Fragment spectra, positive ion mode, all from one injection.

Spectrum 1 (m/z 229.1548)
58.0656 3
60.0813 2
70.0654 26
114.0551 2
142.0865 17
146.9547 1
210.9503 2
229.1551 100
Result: [M]+ of C11H21N2O3; a weak lead is Tmap, CC(C(=O)N1CCCC1C(=O)[O-])[N+](C)(C)C or something close to it. Estimated probability 0.51. tR 162 s.
Structure candidates for C11H20N2O3 [M]+, most likely first: Tmap, CC(C(=O)N1CCCC1C(=O)[O-])[N+](C)(C)C 0.40 | none of these 0.60
Annotated peaks: 58.0656: C3H8N+ | 60.0813: C3H10N+ | 70.0654: C4H8N+ | 114.0551: C5H8NO2+ | 142.0865: C7H12NO2+ loss of C4H9NO | 229.1551: C11H21N2O3+ (precursor)

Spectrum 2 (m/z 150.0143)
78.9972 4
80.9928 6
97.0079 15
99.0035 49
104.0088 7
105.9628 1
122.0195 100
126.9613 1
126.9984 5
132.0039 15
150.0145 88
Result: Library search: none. Formula: undetermined. Precursor loses H2O to 132.0039, CO to 122.0195. tR 121 s.

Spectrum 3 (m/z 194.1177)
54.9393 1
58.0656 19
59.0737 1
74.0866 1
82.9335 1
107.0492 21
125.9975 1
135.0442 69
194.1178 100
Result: [M]+ of C11H16NO2; a weak lead is (4-carboxyphenyl)methyl-trimethylazanium, C[N+](C)(C)Cc1ccc(C(=O)O)cc1 or something close to it. Estimated probability 0.52. tR 101 s.
Structure candidates for C11H16NO2 [M]+, most likely first: (4-carboxyphenyl)methyl-trimethylazanium, C[N+](C)(C)Cc1ccc(C(=O)O)cc1 0.35 | (3-carboxyphenyl)methyl-trimethylazanium, C[N+](C)(C)Cc1cccc(C(=O)O)c1 0.06 | none of these 0.59
Annotated peaks: 58.0656: C3H8N+ | 107.0492: C7H7O+ loss of C4H9NO | 135.0442: C8H7O2+ loss of C3H9N | 194.1178: C11H16NO2+ (precursor)

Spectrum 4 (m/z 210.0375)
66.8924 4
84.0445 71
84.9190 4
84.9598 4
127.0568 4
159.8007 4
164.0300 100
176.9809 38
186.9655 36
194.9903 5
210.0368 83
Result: The ion is C7H9NNaO5+. Another ion of the same compound would help confirm this. tR 161 s.

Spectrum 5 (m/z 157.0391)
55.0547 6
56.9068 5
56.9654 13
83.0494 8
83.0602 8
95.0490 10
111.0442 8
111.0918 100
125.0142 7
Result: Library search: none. Formula: undetermined. Fragments with one fitting formula: 83.0602 C4H7N2+, 83.0494 C5H7O+. tR 95 s.

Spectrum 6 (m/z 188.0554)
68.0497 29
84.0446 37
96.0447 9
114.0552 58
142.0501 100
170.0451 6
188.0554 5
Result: Tentatively 1-(carboxymethyl)-5-oxopyrrolidine-2-carboxylic acid, O=C(O)CN1C(=O)CCC1C(=O)O (C7H9NO5, [M+H]+). Likely class: Carboxylic acids and derivatives. Estimated probability 0.51. tR 154 s.
Structure candidates for C7H9NO5 [M+H]+, most likely first: 1-(carboxymethyl)-5-oxopyrrolidine-2-carboxylic acid, O=C(O)CN1C(=O)CCC1C(=O)O 0.51 | O=C(O)C(=O)C1CNC(C(=O)O)C1 (in silico) 0.04 | none of these 0.45
Annotated peaks: 68.0497: C4H6N+ | 84.0446: C4H6NO+ | 96.0447: C5H6NO+ loss of C2H4O4 | 114.0552: C5H8NO2+ loss of C2H2O3 | 142.0501: C6H8NO3+ loss of CH2O2 | 170.0451: C7H8NO4+ loss of H2O | 188.0554: C7H10NO5+ (precursor)

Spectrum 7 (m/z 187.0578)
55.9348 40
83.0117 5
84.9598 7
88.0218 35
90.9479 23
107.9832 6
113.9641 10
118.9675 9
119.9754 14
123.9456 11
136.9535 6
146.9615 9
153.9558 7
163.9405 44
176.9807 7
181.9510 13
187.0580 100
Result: Reads as inorganic or metal-containing ion. Estimated probability 0.80. tR 167 s.

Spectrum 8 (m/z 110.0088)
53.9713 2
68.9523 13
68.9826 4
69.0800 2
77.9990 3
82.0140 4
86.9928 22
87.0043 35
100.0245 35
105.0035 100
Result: Probably not a sample metabolite as such: magnesium adduct ion, MgC3H4NO2+. Estimated probability 0.67. tR 132 s.

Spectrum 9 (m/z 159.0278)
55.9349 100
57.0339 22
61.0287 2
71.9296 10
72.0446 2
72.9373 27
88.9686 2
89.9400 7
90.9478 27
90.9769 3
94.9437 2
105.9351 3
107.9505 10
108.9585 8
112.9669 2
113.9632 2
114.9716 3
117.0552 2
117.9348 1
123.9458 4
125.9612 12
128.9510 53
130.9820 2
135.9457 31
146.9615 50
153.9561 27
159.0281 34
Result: Reads as inorganic or metal-containing ion. Estimated probability 0.80. tR 148 s.

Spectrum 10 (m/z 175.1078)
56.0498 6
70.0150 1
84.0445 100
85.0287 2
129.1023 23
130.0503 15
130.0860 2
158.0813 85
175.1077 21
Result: Likely Theanine, CCNC(=O)CCC(N)C(=O)O (C7H14N2O3, [M+H]+). Likely class: Carboxylic acids and derivatives. Estimated probability 0.88. tR 132 s.
Structure candidates for C7H14N2O3 [M+H]+, most likely first: Theanine, CCNC(=O)CCC(N)C(=O)O 0.88 | none of these 0.12
Annotated peaks: 56.0498: C3H6N+ | 84.0445: C4H6NO+ loss of C3H9NO2 | 129.1023: C6H13N2O+ loss of CH2O2 | 130.0503: C5H8NO3+ loss of C2H7N | 158.0813: C7H12NO3+ loss of NH3 | 175.1077: C7H15N2O3+ (precursor)

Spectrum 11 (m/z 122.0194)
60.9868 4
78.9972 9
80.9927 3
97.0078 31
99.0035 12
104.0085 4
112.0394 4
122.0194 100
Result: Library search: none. Formula: undetermined. Precursor loses H2O to 104.0085. tR 155 s.

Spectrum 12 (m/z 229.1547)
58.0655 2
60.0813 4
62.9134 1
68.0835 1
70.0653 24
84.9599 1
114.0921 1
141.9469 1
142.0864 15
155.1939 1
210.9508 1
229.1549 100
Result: [M]+ of C11H21N2O3; a weak lead is Tmap, CC(C(=O)N1CCCC1C(=O)[O-])[N+](C)(C)C or something close to it. Likely class: Carboxylic acids and derivatives. Estimated probability 0.51. tR 142 s.
Structure candidates for C11H20N2O3 [M]+, most likely first: Tmap, CC(C(=O)N1CCCC1C(=O)[O-])[N+](C)(C)C 0.39 | none of these 0.61
Annotated peaks: 58.0655: C3H8N+ | 60.0813: C3H10N+ | 70.0653: C4H8N+ | 114.0921: C6H12NO+ | 142.0864: C7H12NO2+ loss of C4H9NO | 229.1549: C11H21N2O3+ (precursor)

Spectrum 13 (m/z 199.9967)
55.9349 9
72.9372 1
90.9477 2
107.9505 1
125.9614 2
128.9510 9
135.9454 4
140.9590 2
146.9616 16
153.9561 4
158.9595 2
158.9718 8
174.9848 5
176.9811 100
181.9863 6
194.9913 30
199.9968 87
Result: Reads as inorganic or metal-containing ion. Estimated probability 0.80. tR 120 s.

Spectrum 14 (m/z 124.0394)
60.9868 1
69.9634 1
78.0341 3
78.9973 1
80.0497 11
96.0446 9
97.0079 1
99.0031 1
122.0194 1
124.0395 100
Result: Likely nicotinic acid, O=C(O)c1cccnc1 (C6H5NO2, [M+H]+). Likely class: Pyridines and derivatives. Estimated probability 0.85. tR 134 s.
Structure candidates for C6H5NO2 [M+H]+, most likely first: nicotinic acid, O=C(O)c1cccnc1 0.85 | none of these 0.15
Annotated peaks: 78.0341: C5H4N+ loss of CH2O2 | 80.0497: C5H6N+ loss of CO2 | 96.0446: C5H6NO+ loss of CO | 124.0395: C6H6NO2+ (precursor)

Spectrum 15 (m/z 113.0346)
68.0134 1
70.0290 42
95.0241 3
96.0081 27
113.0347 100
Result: Likely Uracil, O=c1cc[nH]c(=O)[nH]1 or a close isomer (C4H4N2O2, [M+H]+). Likely class: Diazines. Estimated probability 0.81. tR 133 s.
Structure candidates for C4H4N2O2 [M+H]+, most likely first: Uracil, O=c1cc[nH]c(=O)[nH]1 0.49 | none of these 0.51
Annotated peaks: 70.0290: C3H4NO+ loss of HNCO | 95.0241: C4H3N2O+ loss of H2O | 96.0081: C4H2NO2+ loss of NH3 | 113.0347: C4H5N2O2+ (precursor)

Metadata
Source: Camellia sinensis
Mass spectrometer: Thermo Q-Exactive Focus
Preparation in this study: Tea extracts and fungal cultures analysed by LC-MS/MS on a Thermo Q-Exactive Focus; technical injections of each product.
Material: dark tea leaves
Treatment: Pu-erh tea
Factory: Yunnan Menghai Tea Factory
Time: 6 years storage
Dataset: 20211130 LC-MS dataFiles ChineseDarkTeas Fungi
